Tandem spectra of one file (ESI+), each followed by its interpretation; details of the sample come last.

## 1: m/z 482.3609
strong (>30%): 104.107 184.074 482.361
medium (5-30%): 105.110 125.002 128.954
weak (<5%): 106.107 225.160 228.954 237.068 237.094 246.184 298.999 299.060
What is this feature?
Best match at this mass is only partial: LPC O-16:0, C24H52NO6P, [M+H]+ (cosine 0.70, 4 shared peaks). No confident formula. Fragments with one fitting formula: 104.107 C5H14NO+. Possible markers: 104.107 (choline). It comes off at 6.1 min.

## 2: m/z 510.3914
strong (>30%): 104.107 [C5H14NO+] 184.073 [C5H15NO4P+]
medium (5-30%): 105.110 124.999 [C2H6O4P+] 510.395 [C26H57NO6P+ precursor]
weak (<5%): 185.076
Which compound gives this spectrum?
Probably LPC O-18:0, C26H56NO6P, as [M+H]+. It comes off at 6.7 min.

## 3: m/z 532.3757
strong (>30%): 473.297 [C23H47NaO6P+ (loss of C3H9N)] 474.303
medium (5-30%): 104.107 [C5H14NO+] 105.106 114.052 [C3H9NNaO2+] 147.005 151.095 173.059 174.986 238.896 281.139 349.060 412.316 414.819
What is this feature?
A weak lead: LPC O-18:0, C26H56NO6P, [M+Na]+. It comes off at 6.7 min.

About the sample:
Source: Actinomycetes
Title: T ISH SEVEN STRAIN MODELLING
